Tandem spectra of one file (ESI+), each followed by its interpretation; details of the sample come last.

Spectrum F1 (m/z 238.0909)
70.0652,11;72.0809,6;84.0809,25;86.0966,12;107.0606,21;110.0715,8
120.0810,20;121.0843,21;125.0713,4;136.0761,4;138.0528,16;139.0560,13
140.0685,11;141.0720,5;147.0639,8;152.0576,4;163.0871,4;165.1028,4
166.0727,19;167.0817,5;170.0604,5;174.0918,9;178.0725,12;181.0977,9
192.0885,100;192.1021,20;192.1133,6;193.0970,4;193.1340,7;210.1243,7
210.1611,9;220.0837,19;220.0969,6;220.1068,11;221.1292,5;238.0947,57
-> Small ions: 166.0727 C6H8N5O+, 120.0810 C8H10N+, 110.0715 C5H8N3+, 86.0966 C5H12N+, 84.0809 C5H10N+, 72.0809 C4H10N+, 70.0652 C4H8N+. Often a marker: 120.0810 (phenylalanine immonium), 84.0809 (lysine or pipecolate immonium); isomers are possible. Energy setting: 30.

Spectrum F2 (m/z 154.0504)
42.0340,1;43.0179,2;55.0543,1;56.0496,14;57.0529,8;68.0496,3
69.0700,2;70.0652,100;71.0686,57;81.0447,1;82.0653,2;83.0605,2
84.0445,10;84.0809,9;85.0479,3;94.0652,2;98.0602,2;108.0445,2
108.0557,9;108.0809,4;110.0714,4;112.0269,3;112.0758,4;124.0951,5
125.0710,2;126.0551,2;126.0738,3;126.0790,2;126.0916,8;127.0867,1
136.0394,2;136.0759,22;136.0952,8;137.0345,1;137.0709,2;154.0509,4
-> Best ion formula, uncertain: C7H8NO3+. Energy setting: 40.
Assigned peaks: 154.0509: precursor; 84.0445: C4H6NO+ (loss of C3H2O2); 70.0652: C4H8N+ (loss of C3O3); 56.0496: C3H6N+ (loss of C4H2O3)

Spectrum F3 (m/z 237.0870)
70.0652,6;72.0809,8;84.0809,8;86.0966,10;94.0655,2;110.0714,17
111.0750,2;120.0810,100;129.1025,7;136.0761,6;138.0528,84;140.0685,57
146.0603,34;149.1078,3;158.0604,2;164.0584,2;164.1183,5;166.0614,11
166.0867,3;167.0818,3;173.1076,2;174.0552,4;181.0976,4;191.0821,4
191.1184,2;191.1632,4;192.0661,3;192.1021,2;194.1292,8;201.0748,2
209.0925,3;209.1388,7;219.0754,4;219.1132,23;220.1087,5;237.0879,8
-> Best ion formula, uncertain: C11H13N2O4+. Energy setting: 30.

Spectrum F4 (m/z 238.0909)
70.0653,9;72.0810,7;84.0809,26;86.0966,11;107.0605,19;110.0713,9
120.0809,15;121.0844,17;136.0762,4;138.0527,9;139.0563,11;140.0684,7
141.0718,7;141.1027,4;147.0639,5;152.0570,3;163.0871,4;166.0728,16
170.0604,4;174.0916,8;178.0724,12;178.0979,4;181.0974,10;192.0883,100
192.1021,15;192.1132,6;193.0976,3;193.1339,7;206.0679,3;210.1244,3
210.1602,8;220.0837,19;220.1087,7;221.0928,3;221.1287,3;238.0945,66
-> C9H12N5O3+; most likely C9H11N5O3 as [M+H]+. No structure assigned. Energy setting: 30.
Candidates for C9H11N5O3 [M+H]+, with the chance of each: Sepiapterin, CC(O)C(=O)C1=Nc2c([nH]c(N)nc2=O)NC1: 10%; not listed: 90%
Assigned peaks: 238.0945: precursor; 220.0837: C9H10N5O2+ (loss of H2O); 192.0883: C8H10N5O+ (loss of CH2O2); 178.0724: C7H8N5O+ (loss of C2H4O2); 166.0728: C6H8N5O+ (loss of C3H4O2); 110.0713: C5H8N3+; 107.0605: C6H7N2+; 84.0809: C5H10N+; 70.0653: C4H8N+

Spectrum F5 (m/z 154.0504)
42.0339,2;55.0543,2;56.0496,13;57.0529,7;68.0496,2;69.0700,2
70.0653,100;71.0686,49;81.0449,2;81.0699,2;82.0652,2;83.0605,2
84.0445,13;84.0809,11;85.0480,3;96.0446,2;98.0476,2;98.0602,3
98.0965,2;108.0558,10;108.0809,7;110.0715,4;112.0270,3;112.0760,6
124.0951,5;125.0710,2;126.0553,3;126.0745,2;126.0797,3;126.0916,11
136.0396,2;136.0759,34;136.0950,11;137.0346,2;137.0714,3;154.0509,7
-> Best ion formula, uncertain: C7H8NO3+. Energy setting: 40.

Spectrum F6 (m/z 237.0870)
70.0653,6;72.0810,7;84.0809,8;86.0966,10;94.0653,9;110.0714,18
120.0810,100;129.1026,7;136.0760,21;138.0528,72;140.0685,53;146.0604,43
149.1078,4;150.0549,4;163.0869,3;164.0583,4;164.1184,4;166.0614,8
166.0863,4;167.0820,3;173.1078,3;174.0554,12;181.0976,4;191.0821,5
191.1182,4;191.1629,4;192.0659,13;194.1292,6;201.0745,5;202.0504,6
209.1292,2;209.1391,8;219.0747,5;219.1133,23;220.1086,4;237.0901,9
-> [M+H]+ of C11H12N2O4, probably Formylkynurenine, NC(CC(=O)c1ccccc1NC=O)C(=O)O. Energy setting: 30.
Candidates for C11H12N2O4 [M+H]+, with the chance of each: Formylkynurenine, NC(CC(=O)c1ccccc1NC=O)C(=O)O: 74%; 4-(2-aminophenyl)-2-formamido-4-oxobutanoic acid, Nc1ccccc1C(=O)CC(NC=O)C(=O)O: 11%; not listed: 15%
Assigned peaks: 237.0901: precursor; 202.0504: C11H8NO3+ (loss of H2O + NH3); 192.0659: C10H10NO3+ (loss of CH3NO); 191.0821: C10H11N2O2+ (loss of CH2O2); 181.0976: C9H13N2O2+ (loss of C2O2); 174.0554: C10H8NO2+ (loss of CH5NO2); 150.0549: C8H8NO2+ (loss of C3H5NO2); 146.0604: C9H8NO+ (loss of C2H5NO3); 136.0760: C8H10NO+; 120.0810: C8H10N+; 94.0653: C6H8N+; 84.0809: C5H10N+; 70.0653: C4H8N+

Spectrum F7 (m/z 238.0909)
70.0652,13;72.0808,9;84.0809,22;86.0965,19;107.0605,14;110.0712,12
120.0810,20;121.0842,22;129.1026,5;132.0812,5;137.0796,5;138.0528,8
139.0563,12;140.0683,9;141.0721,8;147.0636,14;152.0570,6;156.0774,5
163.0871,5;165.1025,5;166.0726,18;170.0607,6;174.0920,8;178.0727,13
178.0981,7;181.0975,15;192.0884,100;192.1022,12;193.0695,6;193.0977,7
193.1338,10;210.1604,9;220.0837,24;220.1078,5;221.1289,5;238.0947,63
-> C9H12N5O3+; most likely C9H11N5O3 as [M+H]+. No structure assigned. Energy setting: 30.
Candidates for C9H11N5O3 [M+H]+, with the chance of each: Sepiapterin, CC(O)C(=O)C1=Nc2c([nH]c(N)nc2=O)NC1: 10%; not listed: 90%
Assigned peaks: 238.0947: precursor; 220.0837: C9H10N5O2+ (loss of H2O); 192.0884: C8H10N5O+ (loss of CH2O2); 178.0727: C7H8N5O+ (loss of C2H4O2); 166.0726: C6H8N5O+ (loss of C3H4O2); 156.0774: C6H10N3O2+ (loss of C3H2N2O); 152.0570: C5H6N5O+ (loss of C4H6O2); 110.0712: C5H8N3+; 107.0605: C6H7N2+; 84.0809: C5H10N+; 70.0652: C4H8N+

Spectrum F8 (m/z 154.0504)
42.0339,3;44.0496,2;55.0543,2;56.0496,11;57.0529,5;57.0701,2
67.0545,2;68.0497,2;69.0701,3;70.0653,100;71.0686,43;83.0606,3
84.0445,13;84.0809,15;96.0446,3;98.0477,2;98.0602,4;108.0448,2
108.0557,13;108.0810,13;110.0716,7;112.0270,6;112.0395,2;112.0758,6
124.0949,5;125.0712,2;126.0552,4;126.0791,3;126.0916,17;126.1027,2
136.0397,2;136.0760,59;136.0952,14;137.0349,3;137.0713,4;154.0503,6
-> Best ion formula, uncertain: C7H8NO3+. Energy setting: 40.

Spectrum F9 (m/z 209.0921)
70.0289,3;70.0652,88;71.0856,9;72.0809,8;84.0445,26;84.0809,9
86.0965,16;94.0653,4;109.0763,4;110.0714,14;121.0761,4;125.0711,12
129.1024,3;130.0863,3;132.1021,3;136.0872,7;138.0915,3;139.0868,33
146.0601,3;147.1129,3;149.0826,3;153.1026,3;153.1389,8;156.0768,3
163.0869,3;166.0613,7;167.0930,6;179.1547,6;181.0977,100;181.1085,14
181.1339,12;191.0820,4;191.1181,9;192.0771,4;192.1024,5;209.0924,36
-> Tentatively Kynurenine, Nc1ccccc1C(=O)CC(N)C(=O)O (C10H12N2O3, [M+H]+). Energy setting: 30.
Candidates, with the chance of each: Kynurenine, Nc1ccccc1C(=O)CC(N)C(=O)O as [M+H]+: 60%; Cyclo(Pro-Glu), O=C(O)CCC1NC(=O)C2CCCN2C1=O as [M+H-H2O]+: 5%; not listed: 35%
Assigned peaks: 209.0924: precursor; 181.0977: C9H13N2O2+ (loss of CO); 139.0868: C7H11N2O+ (loss of C3H2O2); 125.0711: C6H9N2O+ (loss of C4H4O2); 84.0809: C5H10N+; 84.0445: C4H6NO+; 72.0809: C4H10N+; 70.0652: C4H8N+

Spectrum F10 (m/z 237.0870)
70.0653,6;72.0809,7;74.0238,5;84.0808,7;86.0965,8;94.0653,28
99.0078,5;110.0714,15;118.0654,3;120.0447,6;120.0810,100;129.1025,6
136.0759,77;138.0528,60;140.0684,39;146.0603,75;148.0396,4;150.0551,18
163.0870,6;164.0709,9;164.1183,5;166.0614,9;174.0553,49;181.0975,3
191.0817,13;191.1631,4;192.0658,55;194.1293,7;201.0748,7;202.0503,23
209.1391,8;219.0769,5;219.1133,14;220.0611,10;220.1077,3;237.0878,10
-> Tentatively Formylkynurenine, NC(CC(=O)c1ccccc1NC=O)C(=O)O (C11H12N2O4, [M+H]+). Energy setting: 30.
Candidates for C11H12N2O4 [M+H]+, with the chance of each: Formylkynurenine, NC(CC(=O)c1ccccc1NC=O)C(=O)O: 57%; 4-(2-aminophenyl)-2-formamido-4-oxobutanoic acid, Nc1ccccc1C(=O)CC(NC=O)C(=O)O: 12%; not listed: 31%
Assigned peaks: 237.0878: precursor; 220.0611: C11H10NO4+ (loss of NH3); 219.0769: C11H11N2O3+ (loss of H2O); 202.0503: C11H8NO3+ (loss of H2O + NH3); 192.0658: C10H10NO3+ (loss of CH3NO); 191.0817: C10H11N2O2+ (loss of CH2O2); 174.0553: C10H8NO2+ (loss of CH5NO2); 164.0709: C9H10NO2+ (loss of C2H3NO2); 163.0870: C9H11N2O+ (loss of C2H2O3); 150.0551: C8H8NO2+ (loss of C3H5NO2); 148.0396: C8H6NO2+ (loss of C3H7NO2); 146.0603: C9H8NO+ (loss of C2H5NO3); 136.0759: C8H10NO+; 120.0810: C8H10N+; 120.0447: C7H6NO+; 99.0078: C4H3O3+; 94.0653: C6H8N+; 84.0808: C5H10N+; 74.0238: C2H4NO2+; 70.0653: C4H8N+

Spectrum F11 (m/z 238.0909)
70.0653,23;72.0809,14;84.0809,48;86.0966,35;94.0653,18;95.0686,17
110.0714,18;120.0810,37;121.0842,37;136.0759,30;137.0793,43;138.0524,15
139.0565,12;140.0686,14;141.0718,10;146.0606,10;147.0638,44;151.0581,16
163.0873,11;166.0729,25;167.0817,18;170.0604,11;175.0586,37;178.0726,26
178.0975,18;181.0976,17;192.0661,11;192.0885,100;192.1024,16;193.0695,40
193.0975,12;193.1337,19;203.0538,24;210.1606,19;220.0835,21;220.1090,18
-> The ion is C11H13N2O4+. What was isolated is the M+1 isotope of that ion. Energy setting: 30.

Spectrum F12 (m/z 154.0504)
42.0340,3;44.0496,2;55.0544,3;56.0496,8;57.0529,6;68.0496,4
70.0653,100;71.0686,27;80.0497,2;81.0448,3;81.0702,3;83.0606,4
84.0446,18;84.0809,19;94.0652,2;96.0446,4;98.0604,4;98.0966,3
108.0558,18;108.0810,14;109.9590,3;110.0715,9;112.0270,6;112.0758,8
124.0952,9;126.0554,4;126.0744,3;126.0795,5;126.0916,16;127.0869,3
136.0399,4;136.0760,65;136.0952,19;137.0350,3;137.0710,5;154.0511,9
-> Best ion formula, uncertain: C7H8NO3+. Energy setting: 40.

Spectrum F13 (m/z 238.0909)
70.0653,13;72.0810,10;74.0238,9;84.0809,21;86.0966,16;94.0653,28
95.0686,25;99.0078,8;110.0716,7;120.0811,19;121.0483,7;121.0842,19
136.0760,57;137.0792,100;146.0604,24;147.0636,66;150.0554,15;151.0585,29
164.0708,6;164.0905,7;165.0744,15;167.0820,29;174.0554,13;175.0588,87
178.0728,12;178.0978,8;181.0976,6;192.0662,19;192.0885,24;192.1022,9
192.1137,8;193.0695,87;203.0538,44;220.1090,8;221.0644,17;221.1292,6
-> The ion is C11H13N2O4+. What was isolated is the M+1 isotope of that ion. Energy setting: 30.

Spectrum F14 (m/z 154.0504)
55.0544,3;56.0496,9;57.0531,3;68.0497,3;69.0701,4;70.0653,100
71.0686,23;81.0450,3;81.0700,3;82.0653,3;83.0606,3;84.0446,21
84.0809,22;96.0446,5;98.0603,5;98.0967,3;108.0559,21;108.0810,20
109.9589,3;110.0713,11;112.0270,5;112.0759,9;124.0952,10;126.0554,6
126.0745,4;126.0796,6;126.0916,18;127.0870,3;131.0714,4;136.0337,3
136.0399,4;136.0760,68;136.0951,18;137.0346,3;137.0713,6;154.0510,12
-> Best ion formula, uncertain: C7H8NO3+. Energy setting: 40.

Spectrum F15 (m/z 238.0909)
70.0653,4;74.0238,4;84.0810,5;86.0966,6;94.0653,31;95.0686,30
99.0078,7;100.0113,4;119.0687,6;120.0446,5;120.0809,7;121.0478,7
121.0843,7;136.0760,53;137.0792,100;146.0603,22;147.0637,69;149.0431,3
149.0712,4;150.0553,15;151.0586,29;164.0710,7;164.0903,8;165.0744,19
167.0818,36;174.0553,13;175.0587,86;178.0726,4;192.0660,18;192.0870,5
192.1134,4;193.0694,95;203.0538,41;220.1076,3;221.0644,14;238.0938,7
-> The ion is C11H13N2O4+. What was isolated is the M+1 isotope of that ion. Energy setting: 30.

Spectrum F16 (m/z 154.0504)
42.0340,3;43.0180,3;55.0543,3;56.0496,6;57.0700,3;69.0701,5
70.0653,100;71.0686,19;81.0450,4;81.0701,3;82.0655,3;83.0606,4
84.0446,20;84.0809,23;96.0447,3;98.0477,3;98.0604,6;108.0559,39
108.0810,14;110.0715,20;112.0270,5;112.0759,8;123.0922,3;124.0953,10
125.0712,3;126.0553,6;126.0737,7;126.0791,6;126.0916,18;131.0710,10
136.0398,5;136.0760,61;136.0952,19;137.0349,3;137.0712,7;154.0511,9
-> Best ion formula, uncertain: C7H8NO3+. Energy setting: 40.

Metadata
Organism or sample type: Bacteroides uniformis
Instrument: Thermo Orbitrap Exploris 480
Medium: tryptic soy broth
Material: culture supernatant
Strain: strain E7
Sample metadata: chromatography: Reversed phase; CORTECS UPLC T3 (50 x 2.1mm, 1.6um); sample source: Human gut bacteria
Study: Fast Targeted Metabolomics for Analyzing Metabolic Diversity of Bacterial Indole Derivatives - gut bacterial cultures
